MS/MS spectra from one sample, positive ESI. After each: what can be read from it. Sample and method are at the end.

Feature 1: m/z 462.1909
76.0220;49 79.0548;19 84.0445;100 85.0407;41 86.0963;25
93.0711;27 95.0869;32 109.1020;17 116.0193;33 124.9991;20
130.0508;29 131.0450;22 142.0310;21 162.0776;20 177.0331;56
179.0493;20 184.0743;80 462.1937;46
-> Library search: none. Formula: undetermined. Fragments with one fitting formula: 130.0508 C5H8NO3+, 109.1020 C8H13+, 95.0869 C7H11+, 93.0711 C7H9+, 86.0963 C5H12N+, 85.0407 C3H5N2O+, 84.0445 C4H6NO+, 79.0548 C6H7+. Possible markers: 84.0445 (glutamate or glutamine fragment). It comes off at 2.6 min.

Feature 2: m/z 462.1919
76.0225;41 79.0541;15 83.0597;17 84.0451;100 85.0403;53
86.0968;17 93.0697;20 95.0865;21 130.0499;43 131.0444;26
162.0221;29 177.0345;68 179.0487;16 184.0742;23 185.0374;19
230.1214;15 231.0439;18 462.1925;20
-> C19H32N3O8S+; most likely C19H31N3O8S as [M+H]+. No structure assigned. (p = 0.78). It comes off at 2.6 min.
Peak formulas, by exact mass: 76.0225 = C2H6NS+ | 79.0541 = C6H7+ | 83.0597 = C4H7N2+ | 84.0451 = C4H6NO+ | 85.0403 = C3H5N2O+ | 86.0968 = C5H12N+ | 93.0697 = C7H9+ | 95.0865 = C7H11+ | 130.0499 = C5H8NO3+ | 131.0444 = C4H7N2O3+ | 162.0221 = C5H8NO3S+ | 185.0374 = C7H9N2O2S+ | 230.1214 = C11H20NO2S+ | 462.1925 = C19H32N3O8S+ precursor

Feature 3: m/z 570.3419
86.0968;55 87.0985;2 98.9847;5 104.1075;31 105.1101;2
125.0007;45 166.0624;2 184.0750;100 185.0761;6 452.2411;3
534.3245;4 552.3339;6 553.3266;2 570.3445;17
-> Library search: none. Formula: undetermined. Fragments with one fitting formula: 104.1075 C5H14NO+, 86.0968 C5H12N+. Possible markers: 104.1075 (choline). It comes off at 2.6 min.

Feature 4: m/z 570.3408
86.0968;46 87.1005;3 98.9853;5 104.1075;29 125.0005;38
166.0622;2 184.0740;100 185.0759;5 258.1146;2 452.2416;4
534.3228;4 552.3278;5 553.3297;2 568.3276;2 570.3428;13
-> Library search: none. Tentative formulas, best first: C31H49NNaO7+ (score 0.30, explains 85%). Fragments with one fitting formula: 104.1075 C5H14NO+, 86.0968 C5H12N+. Possible markers: 104.1075 (choline). It comes off at 2.6 min.

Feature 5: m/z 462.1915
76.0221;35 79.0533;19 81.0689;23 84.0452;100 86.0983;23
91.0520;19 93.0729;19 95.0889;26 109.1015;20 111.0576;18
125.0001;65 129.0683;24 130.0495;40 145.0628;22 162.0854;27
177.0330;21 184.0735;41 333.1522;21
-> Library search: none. Formula: undetermined. Losses from the precursor: C5H7NO3 to 333.1522. Fragments with one fitting formula: 109.1015 C8H13+, 84.0452 C4H6NO+. Possible markers: 84.0452 (glutamate or glutamine fragment). It comes off at 2.6 min.

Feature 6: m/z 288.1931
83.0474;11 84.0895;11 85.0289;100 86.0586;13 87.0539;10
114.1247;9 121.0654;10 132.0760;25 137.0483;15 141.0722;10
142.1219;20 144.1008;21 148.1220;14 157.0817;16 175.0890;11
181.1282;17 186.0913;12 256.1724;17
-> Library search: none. Tentative formulas, best first: C13H26N3O4+ (score 0.12, explains 46%). Fragments with one fitting formula: 85.0289 C4H5O2+. It comes off at 2.6 min.

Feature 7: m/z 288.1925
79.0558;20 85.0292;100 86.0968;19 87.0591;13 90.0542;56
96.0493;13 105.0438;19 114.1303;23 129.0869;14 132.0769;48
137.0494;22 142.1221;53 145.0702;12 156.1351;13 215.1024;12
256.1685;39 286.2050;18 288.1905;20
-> Tentative composition C13H26N3O4+. Another ion of the same compound would help confirm this. (p = 0.79). It comes off at 2.6 min.
Peak formulas, by exact mass: 79.0558 = C6H7+ | 85.0292 = C4H5O2+ | 86.0968 = C5H12N+ | 90.0542 = C3H8NO2+ (C10H18N2O2 lost) | 105.0438 = C6H5N2+ (C7H21NO4 lost) | 132.0769 = C4H10N3O2+ (C9H16O2 lost) | 142.1221 = C8H16NO+ (C5H10N2O3 lost) | 215.1024 = C9H15N2O4+ (C4H11N lost) | 256.1685 = C12H22N3O3+ (CH4O lost) | 288.1905 = C13H26N3O4+ precursor

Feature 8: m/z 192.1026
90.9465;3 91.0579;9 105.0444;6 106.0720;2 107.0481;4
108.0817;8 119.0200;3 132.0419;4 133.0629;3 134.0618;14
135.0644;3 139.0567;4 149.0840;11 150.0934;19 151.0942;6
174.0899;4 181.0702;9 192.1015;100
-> Ion formula C11H14NO2+; adduct and structure open. It comes off at 2.6 min.

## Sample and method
Organism or sample type: Mus musculus
Acquired on: maXis
Run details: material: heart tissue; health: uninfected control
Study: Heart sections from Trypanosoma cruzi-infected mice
